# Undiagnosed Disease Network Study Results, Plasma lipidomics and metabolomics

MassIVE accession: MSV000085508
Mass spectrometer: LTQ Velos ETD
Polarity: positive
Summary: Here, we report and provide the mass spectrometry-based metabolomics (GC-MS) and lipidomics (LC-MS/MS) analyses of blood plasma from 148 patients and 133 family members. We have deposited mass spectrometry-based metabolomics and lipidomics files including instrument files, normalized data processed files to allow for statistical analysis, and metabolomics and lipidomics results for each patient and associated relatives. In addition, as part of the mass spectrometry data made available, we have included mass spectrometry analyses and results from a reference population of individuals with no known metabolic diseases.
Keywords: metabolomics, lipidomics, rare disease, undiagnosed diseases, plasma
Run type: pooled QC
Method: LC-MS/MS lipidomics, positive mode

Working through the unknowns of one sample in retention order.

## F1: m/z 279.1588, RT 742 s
strong (>30%): 149.0233 [C8H5O3+]
weak (<5%): 113.8435 222.9392 100.9867 90.9655
C16H23O4+; most likely C16H22O4 as [M+H]+. No structure assigned. Estimated probability 0.77.
Candidates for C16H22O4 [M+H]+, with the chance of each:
- Dibutyl phthalate, CCCCOC(=O)c1ccccc1C(=O)OCCCC, p=0.27
- Diisobutyl phthalate, CC(C)COC(=O)c1ccccc1C(=O)OCC(C)C, p=0.06
- Octyl hydrogen phthalate, CCCCCCCCOC(=O)c1ccccc1C(=O)O, p=0.05
- other, p=0.62

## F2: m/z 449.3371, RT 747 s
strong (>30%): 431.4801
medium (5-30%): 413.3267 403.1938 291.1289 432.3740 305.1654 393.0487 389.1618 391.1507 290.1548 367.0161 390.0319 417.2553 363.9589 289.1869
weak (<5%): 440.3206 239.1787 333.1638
Best ion formula, uncertain: C26H45N2O4+. A better scan would help confirm this. Much of the strong signal is not assigned to this ion.

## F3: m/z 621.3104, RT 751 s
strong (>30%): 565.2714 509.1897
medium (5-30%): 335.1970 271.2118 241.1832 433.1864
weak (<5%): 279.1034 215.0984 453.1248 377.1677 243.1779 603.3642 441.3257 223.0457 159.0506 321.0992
Composition C33H51O7P2+; not identified further. A better scan would help confirm this. Much of the strong signal is not assigned to this ion.

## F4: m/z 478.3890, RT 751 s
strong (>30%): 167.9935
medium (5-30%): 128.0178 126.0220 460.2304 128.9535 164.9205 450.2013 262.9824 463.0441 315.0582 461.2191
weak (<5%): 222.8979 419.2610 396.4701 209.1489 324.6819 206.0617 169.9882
Best ion formula, uncertain: C29H52NO4+. A better scan would help confirm this. Much of the strong signal is not assigned to this ion.

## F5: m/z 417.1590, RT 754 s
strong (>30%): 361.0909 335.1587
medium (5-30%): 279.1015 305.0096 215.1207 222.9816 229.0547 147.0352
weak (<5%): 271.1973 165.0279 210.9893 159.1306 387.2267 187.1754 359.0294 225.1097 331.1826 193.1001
Best ion formula, uncertain: C19H31O6P2+. A better scan would help confirm this. Much of the strong signal is not assigned to this ion.

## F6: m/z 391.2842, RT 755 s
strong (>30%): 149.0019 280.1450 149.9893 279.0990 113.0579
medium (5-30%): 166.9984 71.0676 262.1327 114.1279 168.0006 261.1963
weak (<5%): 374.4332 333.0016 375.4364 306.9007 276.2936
Best ion formula, uncertain: C24H39O4+. A better scan would help confirm this. Much of the strong signal is not assigned to this ion.

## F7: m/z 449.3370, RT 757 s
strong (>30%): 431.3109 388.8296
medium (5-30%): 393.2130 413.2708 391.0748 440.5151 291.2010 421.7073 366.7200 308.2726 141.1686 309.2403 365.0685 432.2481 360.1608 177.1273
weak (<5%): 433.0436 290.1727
Best ion formula, uncertain: C26H45N2O4+. A better scan would help confirm this. Much of the strong signal is not assigned to this ion.

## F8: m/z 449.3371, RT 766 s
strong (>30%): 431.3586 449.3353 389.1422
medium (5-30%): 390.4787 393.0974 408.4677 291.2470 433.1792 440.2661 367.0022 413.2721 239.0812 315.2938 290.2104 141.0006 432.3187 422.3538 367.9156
Best ion formula, uncertain: C26H45N2O4+. A better scan would help confirm this. Much of the strong signal is not assigned to this ion.

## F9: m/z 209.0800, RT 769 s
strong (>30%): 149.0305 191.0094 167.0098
Best ion formula, uncertain: C11H13O4+. A better scan would help confirm this. Much of the strong signal is not assigned to this ion.

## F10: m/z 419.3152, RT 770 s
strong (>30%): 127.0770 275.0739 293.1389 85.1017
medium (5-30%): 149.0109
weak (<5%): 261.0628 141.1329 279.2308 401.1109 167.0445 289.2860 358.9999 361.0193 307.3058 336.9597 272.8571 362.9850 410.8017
Best ion formula, uncertain: C26H43O4+. A better scan would help confirm this. Much of the strong signal is not assigned to this ion.

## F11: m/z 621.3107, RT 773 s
strong (>30%): 621.3105 [C33H51O7P2+ precursor]
medium (5-30%): 117.0100 565.2486 [C29H43O7P2+ loss of C4H8] 509.1860 [C25H35O7P2+] 377.0917 [C15H23O7P2+] 535.2383 [C28H41O6P2+ loss of C5H10O]
weak (<5%): 363.1723 [C20H28O4P+] 479.1749 [C24H33O6P2+] 453.1234 [C21H27O7P2+] 321.0289 [C11H15O7P2+] 591.3011 [C32H49O6P2+ loss of CH2O] 433.1543 [C19H31O7P2+] 307.1097 [C16H20O4P+] 271.2060 [C19H27O+] 279.1145 [C15H20O3P+] 147.0208 [C5H8O3P+] 147.1169 [C11H15+] 223.0520 [C11H12O3P+]
C33H51O7P2+; most likely C33H50O7P2 as [M+H]+. No structure assigned. A better scan would help confirm this. Estimated probability 0.88.
Candidates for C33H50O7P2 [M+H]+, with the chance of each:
- CC(C)(C)c1ccc(OP2OCC3(CO2)COP(=O)(Oc2ccc(C(C)(C)C)cc2C(C)(C)C)OC3)c(C(C)(C)C)c1, p=0.29
- CC(C)(C)c1ccc(OP2(=O)OCC3(CO2)COP(=O)(c2ccc(C(C)(C)C)cc2C(C)(C)C)OC3)c(C(C)(C)C)c1 (in silico), p=0.03
- other, p=0.68

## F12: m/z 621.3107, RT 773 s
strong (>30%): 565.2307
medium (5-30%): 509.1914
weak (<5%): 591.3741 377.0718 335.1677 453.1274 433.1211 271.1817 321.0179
Composition C33H51O7P2+; not identified further. A better scan would help confirm this. Much of the strong signal is not assigned to this ion.

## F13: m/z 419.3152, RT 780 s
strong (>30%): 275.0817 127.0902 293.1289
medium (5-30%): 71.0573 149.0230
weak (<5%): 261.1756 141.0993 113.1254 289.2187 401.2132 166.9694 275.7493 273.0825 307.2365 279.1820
Best ion formula, uncertain: C26H43O4+. A better scan would help confirm this. Much of the strong signal is not assigned to this ion.

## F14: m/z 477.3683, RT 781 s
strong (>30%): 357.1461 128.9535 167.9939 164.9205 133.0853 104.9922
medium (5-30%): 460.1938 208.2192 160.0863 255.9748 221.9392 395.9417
Best ion formula, uncertain: C28H49N2O4+. A better scan would help confirm this.

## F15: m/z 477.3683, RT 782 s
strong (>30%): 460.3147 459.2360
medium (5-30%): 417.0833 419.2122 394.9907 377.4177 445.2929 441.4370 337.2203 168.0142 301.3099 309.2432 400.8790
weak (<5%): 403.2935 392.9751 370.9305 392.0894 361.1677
Best ion formula, uncertain: C28H49N2O4+. A better scan would help confirm this. Much of the strong signal is not assigned to this ion.

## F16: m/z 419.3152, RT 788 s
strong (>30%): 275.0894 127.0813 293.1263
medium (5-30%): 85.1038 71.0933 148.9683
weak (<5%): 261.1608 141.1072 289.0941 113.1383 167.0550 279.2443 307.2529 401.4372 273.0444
Best ion formula, uncertain: C26H43O4+. A better scan would help confirm this. Much of the strong signal is not assigned to this ion.

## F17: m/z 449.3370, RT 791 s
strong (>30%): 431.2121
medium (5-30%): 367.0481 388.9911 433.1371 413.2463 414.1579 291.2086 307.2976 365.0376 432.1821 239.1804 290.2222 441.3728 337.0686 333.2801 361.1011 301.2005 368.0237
Best ion formula, uncertain: C26H45N2O4+. A better scan would help confirm this. Much of the strong signal is not assigned to this ion.

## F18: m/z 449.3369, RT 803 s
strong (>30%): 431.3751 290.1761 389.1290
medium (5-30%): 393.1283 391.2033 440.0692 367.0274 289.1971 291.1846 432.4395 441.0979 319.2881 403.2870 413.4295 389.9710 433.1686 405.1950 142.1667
Best ion formula, uncertain: C26H45N2O4+. A better scan would help confirm this. Much of the strong signal is not assigned to this ion.

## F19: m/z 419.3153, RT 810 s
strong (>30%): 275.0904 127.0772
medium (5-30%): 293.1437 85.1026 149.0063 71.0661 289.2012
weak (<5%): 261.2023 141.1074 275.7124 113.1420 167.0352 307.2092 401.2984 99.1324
Best ion formula, uncertain: C26H43O4+. A better scan would help confirm this. Much of the strong signal is not assigned to this ion.

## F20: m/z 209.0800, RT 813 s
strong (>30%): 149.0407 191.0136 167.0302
Best ion formula, uncertain: C11H13O4+. A better scan would help confirm this. Much of the strong signal is not assigned to this ion.

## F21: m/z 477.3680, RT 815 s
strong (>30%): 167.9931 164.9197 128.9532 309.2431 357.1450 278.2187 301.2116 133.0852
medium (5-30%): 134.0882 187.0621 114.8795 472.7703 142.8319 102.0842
Best ion formula, uncertain: C28H49N2O4+. A better scan would help confirm this.

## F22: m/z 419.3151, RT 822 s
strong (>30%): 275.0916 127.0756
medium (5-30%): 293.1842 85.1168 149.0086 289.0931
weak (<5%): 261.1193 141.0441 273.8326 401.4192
Best ion formula, uncertain: C26H43O4+. Much of the strong signal is not assigned to this ion.

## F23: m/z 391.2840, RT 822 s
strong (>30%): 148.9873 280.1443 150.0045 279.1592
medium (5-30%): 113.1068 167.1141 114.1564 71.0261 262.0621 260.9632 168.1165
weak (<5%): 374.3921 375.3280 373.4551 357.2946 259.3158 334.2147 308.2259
Composition C24H39O4+; not identified further. A better scan would help confirm this. Much of the strong signal is not assigned to this ion.

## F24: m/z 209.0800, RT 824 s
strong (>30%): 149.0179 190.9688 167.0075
Best ion formula, uncertain: C11H13O4+. A better scan would help confirm this. Much of the strong signal is not assigned to this ion.

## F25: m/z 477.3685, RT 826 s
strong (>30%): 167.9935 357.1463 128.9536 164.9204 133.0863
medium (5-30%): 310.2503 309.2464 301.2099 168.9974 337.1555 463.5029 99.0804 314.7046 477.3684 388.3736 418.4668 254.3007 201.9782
Best ion formula, uncertain: C28H49N2O4+. A better scan would help confirm this.
